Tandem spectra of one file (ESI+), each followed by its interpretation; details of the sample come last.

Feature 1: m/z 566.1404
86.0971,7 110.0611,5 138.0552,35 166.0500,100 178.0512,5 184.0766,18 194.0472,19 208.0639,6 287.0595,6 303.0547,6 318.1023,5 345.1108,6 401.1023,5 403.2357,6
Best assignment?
Fragments with one fitting formula: 110.0611 C6H8NO+, 86.0971 C5H12N+. Retention 2.9 min.

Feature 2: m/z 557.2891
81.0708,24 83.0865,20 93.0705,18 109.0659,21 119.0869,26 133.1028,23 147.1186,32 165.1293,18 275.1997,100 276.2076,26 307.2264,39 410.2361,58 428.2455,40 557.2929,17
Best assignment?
Mass differences fit C5H7NO3 to 428.2455. Fragments with one fitting formula: 109.0659 C7H9O+, 93.0705 C7H9+, 83.0865 C6H11+, 81.0708 C6H9+. Retention 4.4 min.

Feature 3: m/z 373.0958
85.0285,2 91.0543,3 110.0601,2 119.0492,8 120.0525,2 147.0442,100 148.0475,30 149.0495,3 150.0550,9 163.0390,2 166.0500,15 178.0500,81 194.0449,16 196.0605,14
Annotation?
C15H18NO10+; most likely C15H17NO10 as [M+H]+. No structure assigned. What was isolated is the M+1 isotope of that ion. Retention 1.9 min.

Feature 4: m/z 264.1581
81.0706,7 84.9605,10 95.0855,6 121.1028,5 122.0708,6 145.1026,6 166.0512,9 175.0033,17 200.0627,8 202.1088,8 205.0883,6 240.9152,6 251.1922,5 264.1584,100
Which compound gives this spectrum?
The ion is C13H23NNaO3+. Another ion of the same compound would help confirm this. Retention 3.0 min.

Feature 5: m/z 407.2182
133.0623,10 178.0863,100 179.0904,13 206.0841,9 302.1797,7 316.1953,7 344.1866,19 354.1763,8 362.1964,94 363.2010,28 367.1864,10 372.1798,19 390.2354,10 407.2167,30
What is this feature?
Mass differences fit H2O + NH3 to 372.1798, CH3NO to 362.1964. Retention 3.5 min.

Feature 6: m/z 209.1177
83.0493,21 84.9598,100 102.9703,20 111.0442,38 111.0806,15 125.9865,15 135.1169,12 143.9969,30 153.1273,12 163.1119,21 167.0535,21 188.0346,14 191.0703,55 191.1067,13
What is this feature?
The ion is C12H17O3+. This scan alone may not settle the call. Some main peaks are unassigned, so the spectrum may be mixed. Retention 3.0 min.

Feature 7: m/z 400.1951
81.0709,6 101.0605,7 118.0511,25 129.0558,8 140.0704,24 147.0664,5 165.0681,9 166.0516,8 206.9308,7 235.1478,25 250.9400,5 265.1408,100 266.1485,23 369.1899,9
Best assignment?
Fragments with one fitting formula: 101.0605 C5H9O2+, 81.0709 C6H9+. Retention 3.1 min.

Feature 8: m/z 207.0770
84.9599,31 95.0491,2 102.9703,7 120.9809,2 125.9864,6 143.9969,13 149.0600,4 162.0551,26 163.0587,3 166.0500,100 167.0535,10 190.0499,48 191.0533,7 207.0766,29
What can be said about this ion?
Tentative composition C10H11N2O3+. This scan alone may not settle the call. Retention 2.2 min.
Fragment ions: 162.0551 C9H8NO2+; 166.0500 C8H8NO3+; 190.0499 C10H8NO3+; 207.0766 C10H11N2O3+ (precursor)

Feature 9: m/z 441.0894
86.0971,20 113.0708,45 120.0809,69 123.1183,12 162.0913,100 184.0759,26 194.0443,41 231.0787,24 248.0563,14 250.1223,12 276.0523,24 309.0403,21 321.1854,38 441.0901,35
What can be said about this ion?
Ranked ion formulas (unconfirmed): C17H21N4O6S2+ (83% of fragment height). Fragments with one fitting formula: 120.0809 C8H10N+, 113.0708 C5H9N2O+, 86.0971 C5H12N+. Retention 2.9 min.

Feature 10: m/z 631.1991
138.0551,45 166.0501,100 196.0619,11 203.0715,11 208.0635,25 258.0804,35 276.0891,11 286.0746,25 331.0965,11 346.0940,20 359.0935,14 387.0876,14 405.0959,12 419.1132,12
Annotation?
Not annotated. Retention 1.3 min.

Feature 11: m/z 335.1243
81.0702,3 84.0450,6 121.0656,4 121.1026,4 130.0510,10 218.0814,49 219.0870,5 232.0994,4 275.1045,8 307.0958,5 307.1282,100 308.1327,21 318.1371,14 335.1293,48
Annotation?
Tentative composition C16H19N2O6+. Another ion of the same compound would help confirm this. Retention 3.2 min.
Fragment ions: 84.0450 C4H6NO+; 121.0656 C8H9O+; 218.0814 C12H12NO3+; 275.1045 C14H15N2O4+; 307.1282 C15H19N2O5+

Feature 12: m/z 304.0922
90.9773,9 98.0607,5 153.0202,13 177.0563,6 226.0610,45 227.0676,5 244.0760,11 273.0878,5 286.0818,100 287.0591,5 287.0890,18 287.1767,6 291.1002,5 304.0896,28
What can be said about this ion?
Ranked ion formulas (unconfirmed): C14H14N3O5+ (55% of fragment height); C10H20NNaO6P+ (58% of fragment height). If right, neutral C14H13N3O5, [M+H]+. Assuming C14H14N3O5+: main product ions: 286.0818 C14H12N3O4+, 227.0676 C9H11N2O5+, 226.0610 C12H8N3O2+, 98.0607 C5H8NO+. Mass differences fit H2O to 286.0818. Retention 3.0 min.

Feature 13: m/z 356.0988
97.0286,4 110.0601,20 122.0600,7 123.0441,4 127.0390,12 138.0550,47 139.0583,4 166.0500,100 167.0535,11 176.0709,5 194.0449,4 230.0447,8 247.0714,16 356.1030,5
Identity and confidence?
Tentatively DIMBOA + O-Hex, COc1ccc2c(c1)OC(OC1OC(CO)C(O)C(O)C1O)C(=O)N2O or a related isomer (C15H19NO10, [M+H-H2O]+). Retention 0.6 min.
Chance of each structure for C15H19NO10 [M+H-H2O]+: DIMBOA + O-Hex, COc1ccc2c(c1)OC(OC1OC(CO)C(O)C(O)C1O)C(=O)N2O (0.36); something else (0.64)
Fragment ions: 110.0601 C6H8NO+; 122.0600 C7H8NO+; 123.0441 C7H7O2+; 127.0390 C6H7O3+; 138.0550 C7H8NO2+; 166.0500 C8H8NO3+; 176.0709 C10H10NO2+; 230.0447 C12H8NO4+

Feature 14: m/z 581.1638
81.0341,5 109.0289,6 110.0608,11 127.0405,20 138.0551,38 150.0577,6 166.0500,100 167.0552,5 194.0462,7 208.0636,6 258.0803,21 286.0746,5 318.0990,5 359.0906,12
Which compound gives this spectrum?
Fragments with one fitting formula: 110.0608 C6H8NO+, 109.0289 C6H5O2+, 81.0341 C5H5O+. Retention 1.3 min.

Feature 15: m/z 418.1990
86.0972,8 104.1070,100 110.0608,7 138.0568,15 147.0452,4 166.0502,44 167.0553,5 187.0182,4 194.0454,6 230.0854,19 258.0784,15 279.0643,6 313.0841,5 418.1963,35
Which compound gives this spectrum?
Fragments with one fitting formula: 110.0608 C6H8NO+, 104.1070 C5H14NO+, 86.0972 C5H12N+. Retention 2.8 min.

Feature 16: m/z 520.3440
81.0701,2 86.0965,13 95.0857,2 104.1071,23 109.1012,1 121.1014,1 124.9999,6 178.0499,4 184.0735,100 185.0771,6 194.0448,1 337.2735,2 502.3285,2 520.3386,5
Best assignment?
C26H51NO7P+; most likely C26H50NO7P as [M+H]+. No structure assigned. Retention 5.1 min.
Fragment ions: 86.0965 C5H12N+; 104.1071 C5H14NO+; 124.9999 C2H6O4P+; 178.0499 C9H8NO3+; 184.0735 C5H15NO4P+; 520.3386 C26H51NO7P+ (precursor)

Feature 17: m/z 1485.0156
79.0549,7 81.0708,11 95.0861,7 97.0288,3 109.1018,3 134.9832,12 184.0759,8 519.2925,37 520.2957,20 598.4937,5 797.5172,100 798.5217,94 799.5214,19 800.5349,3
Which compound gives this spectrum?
Fragments with one fitting formula: 95.0861 C7H11+, 81.0708 C6H9+, 79.0549 C6H7+. Retention 6.2 min.

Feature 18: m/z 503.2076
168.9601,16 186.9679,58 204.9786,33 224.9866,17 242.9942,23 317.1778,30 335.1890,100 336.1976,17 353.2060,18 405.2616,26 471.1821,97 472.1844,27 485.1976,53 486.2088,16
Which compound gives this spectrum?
Mass differences fit H2O to 485.1976, CH4O to 471.1821. Retention 4.5 min.

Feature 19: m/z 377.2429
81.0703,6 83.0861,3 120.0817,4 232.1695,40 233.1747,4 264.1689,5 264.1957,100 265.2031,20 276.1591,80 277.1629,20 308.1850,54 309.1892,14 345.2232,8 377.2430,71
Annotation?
Tentative composition C21H33N2O4+. Retention 4.2 min.
Fragment ions: 81.0703 C6H9+; 120.0817 C8H10N+; 232.1695 C15H22NO+; 264.1957 C16H26NO2+; 265.2031 C16H27NO2+•; 276.1591 C16H22NO3+; 308.1850 C17H26NO4+; 377.2430 C21H33N2O4+ (precursor)

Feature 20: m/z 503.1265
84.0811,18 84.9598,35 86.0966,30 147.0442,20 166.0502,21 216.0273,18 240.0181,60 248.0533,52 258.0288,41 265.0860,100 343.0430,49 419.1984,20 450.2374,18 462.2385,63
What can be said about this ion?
Fragments with one fitting formula: 86.0966 C5H12N+, 84.0811 C5H10N+. Retention 2.1 min.

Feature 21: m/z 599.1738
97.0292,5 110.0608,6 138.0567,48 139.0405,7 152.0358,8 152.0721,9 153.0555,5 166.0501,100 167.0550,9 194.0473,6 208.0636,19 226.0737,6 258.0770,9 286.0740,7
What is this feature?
Fragments with one fitting formula: 110.0608 C6H8NO+, 97.0292 C5H5O2+. Retention 1.4 min.

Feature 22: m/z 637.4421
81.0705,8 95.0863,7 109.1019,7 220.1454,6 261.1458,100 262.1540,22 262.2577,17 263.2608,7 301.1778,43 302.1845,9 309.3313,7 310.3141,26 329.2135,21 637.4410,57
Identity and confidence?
Ranked ion formulas (unconfirmed): C35H61N2O8+ (70% of fragment height). Fragments with one fitting formula: 109.1019 C8H13+, 95.0863 C7H11+, 81.0705 C6H9+. Retention 6.4 min.

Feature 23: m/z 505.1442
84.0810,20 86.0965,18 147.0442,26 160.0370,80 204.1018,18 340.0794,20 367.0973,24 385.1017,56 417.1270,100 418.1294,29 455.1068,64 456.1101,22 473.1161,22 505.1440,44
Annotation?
Mass differences fit CH4O to 473.1161. Fragments with one fitting formula: 86.0965 C5H12N+, 84.0810 C5H10N+. Retention 2.4 min.

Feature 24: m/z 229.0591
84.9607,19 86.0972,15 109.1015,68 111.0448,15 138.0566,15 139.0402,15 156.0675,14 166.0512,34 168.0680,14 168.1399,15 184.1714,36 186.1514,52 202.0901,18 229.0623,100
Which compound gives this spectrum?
Tentative composition C10H10N2NaO3+. Another ion of the same compound would help confirm this. Retention 2.3 min.

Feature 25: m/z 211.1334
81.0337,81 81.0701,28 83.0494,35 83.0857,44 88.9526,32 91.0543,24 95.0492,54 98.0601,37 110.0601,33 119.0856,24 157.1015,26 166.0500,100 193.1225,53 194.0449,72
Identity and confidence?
The ion is C12H19O3+. Retention 3.0 min.
Fragment ions: 81.0337 C5H5O+; 81.0701 C6H9+; 83.0494 C5H7O+; 83.0857 C6H11+; 91.0543 C7H7+; 95.0492 C6H7O+; 119.0856 C9H11+; 157.1015 C12H13+; 193.1225 C12H17O2+

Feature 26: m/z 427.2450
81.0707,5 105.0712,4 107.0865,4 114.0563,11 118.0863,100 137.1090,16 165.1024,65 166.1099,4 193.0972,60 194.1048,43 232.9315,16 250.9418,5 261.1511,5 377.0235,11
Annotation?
Fragments with one fitting formula: 118.0863 C5H12NO2+, 81.0707 C6H9+. Retention 3.3 min.

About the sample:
Species: Zea mays
Acquired on: Q-Exactive
Preparation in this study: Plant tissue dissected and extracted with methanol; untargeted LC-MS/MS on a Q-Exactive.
Material: corn plant tissue
Extract: methanol
Treatment: untreated control
Dataset: Corn-Bacillus Interaction V
